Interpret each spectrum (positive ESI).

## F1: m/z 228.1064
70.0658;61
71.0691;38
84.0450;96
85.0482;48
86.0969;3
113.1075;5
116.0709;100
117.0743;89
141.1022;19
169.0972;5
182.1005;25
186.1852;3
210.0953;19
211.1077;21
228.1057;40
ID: Tentatively PyroGlu-Pro, O=C1CCC(C(=O)N2CCCC2C(=O)O)N1 or a related isomer (C10H14N2O4, [M+H]+). Likely class: Carboxylic acids and derivatives. What was isolated is the M+1 isotope of that ion. Eluted at 7.4 min.

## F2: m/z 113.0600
70.0294;14
70.0658;5
71.0498;28 = C4H7O+ (loss of C2H2O)
71.0691;5
81.0341;61 = C5H5O+ (loss of CH4O)
83.0497;2
85.0290;6 = C4H5O2+ (loss of C2H4)
85.0653;50 = C5H9O+ (loss of CO)
95.0132;23
95.0496;14 = C6H7O+ (loss of H2O)
96.0084;12
113.0599;100 = precursor
ID: Likely formula C6H8O2 ([M+H]+, ion C6H9O2+). Eluted at 7.4 min.

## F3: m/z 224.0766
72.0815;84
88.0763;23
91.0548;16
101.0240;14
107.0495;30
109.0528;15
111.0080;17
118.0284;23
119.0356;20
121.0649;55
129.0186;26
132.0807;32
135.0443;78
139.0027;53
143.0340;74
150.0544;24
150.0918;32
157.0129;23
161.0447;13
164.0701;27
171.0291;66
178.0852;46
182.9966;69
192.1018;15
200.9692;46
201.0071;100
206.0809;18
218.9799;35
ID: Composition C7H14NO7+; not identified further. This scan alone may not settle the call. Eluted at 7.4 min.

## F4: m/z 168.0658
70.0659;12 = C4H8N+ (loss of C4H2O3)
74.0609;7
82.0658;20 = C5H8N+ (loss of C3H2O3)
83.0498;8 = C5H7O+ (loss of C3H3NO2)
84.0450;92 = C4H6NO+ (loss of C4H4O2)
86.0065;5
86.0606;6 = C4H8NO+ (loss of C4H2O2)
87.0446;6 = C4H7O2+ (loss of C4H3NO)
96.0450;23 = C5H6NO+ (loss of C3H4O2)
96.0814;6 = C6H10N+ (loss of C2O3)
98.0607;7 = C5H8NO+ (loss of C3H2O2)
100.0397;7 = C4H6NO2+ (loss of C4H4O)
107.9602;9
110.0605;28 = C6H8NO+ (loss of C2H2O2)
111.0443;8 = C6H7O2+ (loss of C2H3NO)
111.0808;10
114.0553;100 = C5H8NO2+ (loss of C3H2O)
124.0397;10 = C6H6NO2+ (loss of C2H4O)
124.0759;18 = C7H10NO+ (loss of CO2)
125.0236;13 = C6H5O3+ (loss of C2H5N)
127.0392;6 = C6H7O3+ (loss of C2H3N)
128.0708;8
129.0549;6 = C6H9O3+ (loss of C2HN)
138.0265;6
142.0500;36 = C6H8NO3+ (loss of C2H2)
142.0863;13
152.0165;6
152.0699;21
ID: Tentative composition C8H10NO3+. Eluted at 7.4 min.

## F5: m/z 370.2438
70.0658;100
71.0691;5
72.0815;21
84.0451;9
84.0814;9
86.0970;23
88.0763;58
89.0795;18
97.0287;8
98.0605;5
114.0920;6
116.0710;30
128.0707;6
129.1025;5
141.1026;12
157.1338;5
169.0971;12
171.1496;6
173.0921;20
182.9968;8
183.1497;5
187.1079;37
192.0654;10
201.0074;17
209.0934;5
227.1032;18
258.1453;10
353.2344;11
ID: Small ions: 173.0921 C7H13N2O3+, 171.1496 C9H19N2O+, 141.1026 C7H13N2O+, 128.0707 C6H10NO2+, 116.0710 C5H10NO2+, 114.0920 C6H12NO+, 98.0605 C5H8NO+, 97.0287 C5H5O2+, 88.0763 C4H10NO+, 86.0970 C5H12N+, 84.0814 C5H10N+, 84.0451 C4H6NO+. Eluted at 7.4 min.

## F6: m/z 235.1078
91.0547;7 = C7H7+ (loss of C5H8N2O3)
107.0495;95 = C7H7O+ (loss of C5H8N2O2)
119.0494;9 = C8H7O+ (loss of C4H8N2O2)
129.0660;24 = C5H9N2O2+ (loss of C7H6O)
130.0652;5 = C9H8N+ (loss of C3H7NO3)
136.0757;100 = C8H10NO+ (loss of C4H5NO2)
147.0440;4
158.0600;10 = C10H8NO+ (loss of C2H7NO2)
162.0913;7 = C10H12NO+ (loss of C2H3NO2)
175.0867;13 = C10H11N2O+ (loss of C2H4O2)
190.0862;3
207.1128;16 = C11H15N2O2+ (loss of CO)
235.1077;20 = precursor
ID: Tentatively cyclo(L-Tyr-Ala), CC1NC(=O)C(Cc2ccc(O)cc2)NC1=O or a related isomer (C12H14N2O3, [M+H]+). Eluted at 7.4 min.
Structure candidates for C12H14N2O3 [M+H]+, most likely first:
- cyclo(L-Tyr-Ala), CC1NC(=O)C(Cc2ccc(O)cc2)NC1=O (68%)
- CC(O)C1=NC(Cc2ccc(O)cc2)C(=O)N1 (in silico) (3%)
- something else (29%)

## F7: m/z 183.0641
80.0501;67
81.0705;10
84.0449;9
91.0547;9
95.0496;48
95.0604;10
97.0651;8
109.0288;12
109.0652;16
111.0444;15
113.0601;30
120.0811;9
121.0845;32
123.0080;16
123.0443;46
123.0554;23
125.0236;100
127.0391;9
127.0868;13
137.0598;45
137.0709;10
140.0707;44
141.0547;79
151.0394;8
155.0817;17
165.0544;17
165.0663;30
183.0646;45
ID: Precursor loses H2O to 165.0544, C2H2O to 141.0547, CH2O2 to 137.0598, C2H4O2 to 123.0443. Small ions: 141.0547 C7H9O3+, 137.0709 C7H9N2O+, 127.0391 C6H7O3+, 125.0236 C6H5O3+, 123.0554 C6H7N2O+, 123.0443 C7H7O2+, 120.0811 C8H10N+, 113.0601 C6H9O2+, 111.0444 C6H7O2+, 109.0652 C7H9O+, 109.0288 C6H5O2+, 97.0651 C6H9O+, 95.0496 C6H7O+, 91.0547 C7H7+, 81.0705 C6H9+, 80.0501 C5H6N+. Eluted at 7.4 min.

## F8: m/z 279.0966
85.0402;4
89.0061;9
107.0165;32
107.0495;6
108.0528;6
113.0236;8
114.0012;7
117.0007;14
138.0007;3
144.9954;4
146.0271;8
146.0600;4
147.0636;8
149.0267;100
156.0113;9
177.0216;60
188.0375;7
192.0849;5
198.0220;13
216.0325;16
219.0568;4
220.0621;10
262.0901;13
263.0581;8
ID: Likely calcium adduct ion: CaC13H21NOS+. Eluted at 7.5 min.

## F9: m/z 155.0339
71.0498;84 = C4H7O+ (loss of C3O3)
81.0340;100 = C5H5O+ (loss of C2H2O3)
83.0133;9 = C4H3O2+ (loss of C3H4O2)
95.0496;5
99.0444;47 = C5H7O2+ (loss of C2O2)
109.0287;46 = C6H5O2+ (loss of CH2O2)
127.0391;21 = C6H7O3+ (loss of CO)
137.0233;12 = C7H5O3+ (loss of H2O)
138.0185;67
155.0338;19 = precursor
ID: Likely patulin, O=C1C=C2C(=CCOC2O)O1 or a close isomer (C7H6O4, [M+H]+). Eluted at 7.5 min.
Structure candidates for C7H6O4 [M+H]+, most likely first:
- patulin, O=C1C=C2C(=CCOC2O)O1 (50%)
- neopatulin, O=C1C=C2COC(O)C=C2O1 (6%)
- something else (44%)

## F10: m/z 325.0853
70.0657;4 = C4H8N+
88.0398;4
91.0547;22 = C7H7+
97.0288;3
99.0269;6 = C5H7S+
102.0554;32 = C4H8NO2+
119.0494;18 = C8H7O+
120.0810;5 = C8H10N+
121.0845;3
136.0758;100 = C8H10NO+ (loss of C6H7NO4S)
147.0439;4
162.0762;35 = C6H12NO4+ (loss of C8H5NOS)
173.0837;6
176.0532;3
201.0071;4
204.0478;5 = C11H10NOS+ (loss of C3H7NO4)
204.0688;4
206.0634;9 = C11H12NOS+ (loss of C3H5NO4)
222.0584;20 = C11H12NO2S+ (loss of C3H5NO3)
232.0430;7 = C12H10NO2S+ (loss of C2H7NO3)
233.0925;3
261.0881;6 = C13H13N2O4+ (loss of CH4OS)
279.0793;5
307.0745;24 = C14H15N2O4S+ (loss of H2O)
325.0854;38 = precursor
ID: Likely formula C14H16N2O5S ([M+H]+, ion C14H17N2O5S+). Eluted at 7.5 min.

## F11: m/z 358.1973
70.0659;100 = C4H8N+
72.0815;50 = C4H10N+
84.0450;14 = C4H6NO+
86.0970;39 = C5H12N+
98.0605;8 = C5H8NO+
102.0553;4
116.0709;45 = C5H10NO2+
130.0865;14 = C6H12NO2+
132.1021;17 = C6H14NO2+
138.0918;6 = C8H12NO+
170.1175;7 = C9H16NO2+ (loss of C7H12N2O4)
181.0971;13 = C9H13N2O2+ (loss of C7H15NO4)
183.1133;12 = C9H15N2O2+ (loss of C7H13NO4)
183.1494;12 = C10H19N2O+ (loss of C6H9NO5)
195.1128;4 = C10H15N2O2+ (loss of C6H13NO4)
197.1285;13 = C10H17N2O2+ (loss of C6H11NO4)
209.0924;10 = C10H13N2O3+ (loss of C6H15NO3)
211.1443;3
215.1389;16 = C10H19N2O3+ (loss of C6H9NO3)
225.1238;5 = C11H17N2O3+ (loss of C5H11NO3)
243.1329;5
340.1874;3
ID: Likely formula C16H27N3O6 ([M+H]+, ion C16H28N3O6+). This scan alone may not settle the call. Eluted at 7.5 min.

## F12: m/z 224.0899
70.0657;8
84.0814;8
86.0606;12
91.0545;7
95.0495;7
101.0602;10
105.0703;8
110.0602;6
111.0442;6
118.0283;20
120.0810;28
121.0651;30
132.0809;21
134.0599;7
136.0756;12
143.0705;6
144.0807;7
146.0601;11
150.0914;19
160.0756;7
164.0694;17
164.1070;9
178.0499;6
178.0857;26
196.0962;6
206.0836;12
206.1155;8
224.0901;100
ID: Precursor loses CO to 196.0962, CH2O2 to 178.0857, C2H4O2 to 164.0694. Small ions: 164.1070 C10H14NO+, 150.0914 C9H12NO+, 146.0601 C9H8NO+, 144.0807 C10H10N+, 143.0705 C7H11O3+, 136.0756 C8H10NO+, 134.0599 C8H8NO+, 132.0809 C9H10N+, 111.0442 C6H7O2+, 110.0602 C6H8NO+, 101.0602 C5H9O2+, 95.0495 C6H7O+, 86.0606 C4H8NO+, 84.0814 C5H10N+, 70.0657 C4H8N+. Eluted at 7.5 min.

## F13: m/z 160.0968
79.0549;11 = C6H7+ (loss of CH7NO3)
81.0341;12 = C5H5O+ (loss of C2H9NO2)
84.0450;92 = C4H6NO+ (loss of C3H8O2)
86.0606;100 = C4H8NO+ (loss of C3H6O2)
87.0639;29
88.0399;16 = C3H6NO2+ (loss of C4H8O)
88.0645;40
91.0548;8
95.0497;9 = C6H7O+ (loss of CH7NO2)
101.0601;9 = C5H9O2+ (loss of C2H5NO)
102.0554;48 = C4H8NO2+ (loss of C3H6O)
102.0917;9 = C5H12NO+ (loss of C2H2O2)
103.0642;16
105.0704;11
106.0656;33 = C7H8N+ (loss of 3 H2O)
109.0048;11
116.0498;11
116.0710;31 = C5H10NO2+ (loss of C2H4O)
118.0653;11
119.0493;9
120.0812;21
120.1021;13
125.0235;27
130.0500;31 = C5H8NO3+ (loss of C2H6)
133.0648;8
134.0601;18
134.0963;7
144.0653;12 = C6H10NO3+ (loss of CH4)
ID: Likely formula C7H13NO3 ([M+H]+, ion C7H14NO3+). Eluted at 7.6 min.

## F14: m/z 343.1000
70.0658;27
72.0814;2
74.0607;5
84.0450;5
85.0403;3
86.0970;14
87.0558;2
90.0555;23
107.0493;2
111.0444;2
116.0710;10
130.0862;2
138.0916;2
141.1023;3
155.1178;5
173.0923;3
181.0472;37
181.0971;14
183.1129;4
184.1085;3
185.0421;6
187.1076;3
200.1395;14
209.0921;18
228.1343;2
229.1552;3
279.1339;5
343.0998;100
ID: Precursor loses C6H10O5 to 181.0472. Small ions: 173.0923 C7H13N2O3+, 141.1023 C7H13N2O+, 138.0916 C8H12NO+, 116.0710 C5H10NO2+, 111.0444 C6H7O2+, 107.0493 C7H7O+, 90.0555 C3H8NO2+, 87.0558 C3H7N2O+, 86.0970 C5H12N+, 85.0403 C3H5N2O+, 84.0450 C4H6NO+, 74.0607 C3H8NO+. Eluted at 7.6 min.

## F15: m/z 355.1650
70.0658;29 = C4H8N+
72.0815;2
84.0450;24 = C4H6NO+
86.0607;3 = C4H8NO+
86.0970;5 = C5H12N+
97.0290;2
116.0709;64 = C5H10NO2+
129.0660;14 = C5H9N2O2+
136.0761;2
146.0815;2
165.0545;7 = C9H9O3+ (loss of C11H14N2O)
173.0127;3
212.1034;5
217.0069;4
224.1034;5
240.0984;6
263.1178;4 = C17H15N2O+ (loss of C3H8O3)
264.1266;3
271.1444;11 = C16H19N2O2+ (loss of C4H4O2)
279.1127;19 = C17H15N2O2+ (loss of C3H8O2)
280.1211;3
287.0498;3
292.1202;3
293.1284;11 = C18H17N2O2+ (loss of C2H6O2)
294.1367;5
310.1310;4
337.1540;10
355.1654;100 = precursor
ID: Likely formula C20H22N2O4 ([M+H]+, ion C20H23N2O4+). This scan alone may not settle the call. Eluted at 7.6 min.

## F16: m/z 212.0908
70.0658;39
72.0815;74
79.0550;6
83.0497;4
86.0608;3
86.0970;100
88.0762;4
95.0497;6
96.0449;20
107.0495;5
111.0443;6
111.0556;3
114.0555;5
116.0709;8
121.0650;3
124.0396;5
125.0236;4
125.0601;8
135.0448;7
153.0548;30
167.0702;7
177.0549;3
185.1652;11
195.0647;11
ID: Precursor loses NH3 to 195.0647. Small ions: 153.0548 C8H9O3+, 125.0601 C7H9O2+, 116.0709 C5H10NO2+, 114.0555 C5H8NO2+, 111.0443 C6H7O2+, 107.0495 C7H7O+, 96.0449 C5H6NO+, 95.0497 C6H7O+, 86.0970 C5H12N+. Eluted at 7.6 min.

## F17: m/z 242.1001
70.0658;9 = C4H8N+ (loss of C5H9NaO5)
84.0450;11 = C4H6NO+ (loss of C5H11NaO4)
84.0814;8 = C5H10N+ (loss of C4H7NaO5)
85.0402;12
86.0970;100 = C5H12N+ (loss of C4H5NaO5)
98.0242;11 = C4H4NO2+ (loss of C5H13NaO3)
98.0606;15 = C5H8NO+ (loss of C4H9NaO4)
100.0760;7 = C5H10NO+ (loss of C4H7NaO4)
110.0241;42 = C5H4NO2+ (loss of C4H13NaO3)
111.0445;8 = C6H7O2+ (loss of C3H10NNaO3)
113.1077;25
121.0651;15 = C8H9O+ (loss of CH8NNaO4)
124.0396;10 = C6H6NO2+ (loss of C3H11NaO3)
141.1023;50
153.0547;7 = C8H9O3+ (loss of CH8NNaO2)
155.1178;8
165.0548;13 = C9H9O3+ (loss of H8NNaO2)
166.0863;63 = C9H12NO2+ (loss of H5NaO3)
179.0699;76
183.0647;10
183.1129;7
197.1287;18
201.1240;10
207.0651;18
215.1393;10
225.0752;13
225.0932;16
226.1074;12
ID: Likely pantothenic acid, CC(C)(CO)C(O)C(=O)NCCC(=O)O (C9H17NO5, [M+Na]+). Another ion of the same compound would help confirm this. Eluted at 7.6 min.

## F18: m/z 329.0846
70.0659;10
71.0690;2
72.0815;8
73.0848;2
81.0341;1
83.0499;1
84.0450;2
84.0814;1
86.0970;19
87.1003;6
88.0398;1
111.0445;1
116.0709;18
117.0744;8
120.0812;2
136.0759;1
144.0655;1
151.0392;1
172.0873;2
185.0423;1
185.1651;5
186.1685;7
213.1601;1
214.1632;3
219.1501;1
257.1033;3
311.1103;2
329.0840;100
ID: Small ions: 172.0873 C10H10N3+, 144.0655 C6H10NO3+, 136.0759 C8H10NO+, 120.0812 C8H10N+, 116.0709 C5H10NO2+, 111.0445 C6H7O2+, 88.0398 C3H6NO2+, 86.0970 C5H12N+, 84.0814 C5H10N+, 84.0450 C4H6NO+, 81.0341 C5H5O+. Eluted at 7.6 min.

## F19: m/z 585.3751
70.0659;4 = C4H8N+
81.0705;9 = C6H9+
84.0814;27 = C5H10N+
99.0445;4
102.0918;100 = C5H12NO+
123.1173;9 = C9H15+
128.1077;3
145.0497;18 = C6H9O4+
202.1075;20 = C9H16NO4+
585.3752;26 = precursor
ID: Tentative composition C30H53N2O9+. Eluted at 7.6 min.
Structure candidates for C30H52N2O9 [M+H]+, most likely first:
- CC1(C)CC(OC(=O)CCC(=O)OC2CC(C)(C)N(CCOC(=O)CCC(=O)O)C(C)(C)C2)CC(C)(C)N1CCO (in silico) (10%)
- something else (90%)

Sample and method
Species named by the depositors: Streptomyces
Mass spectrometer: Q Exactive
Study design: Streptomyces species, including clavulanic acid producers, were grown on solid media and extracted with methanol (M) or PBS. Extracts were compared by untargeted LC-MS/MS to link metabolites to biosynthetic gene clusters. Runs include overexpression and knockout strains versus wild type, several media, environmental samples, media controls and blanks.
Genotype: wild type
Extract: methanol
Dataset: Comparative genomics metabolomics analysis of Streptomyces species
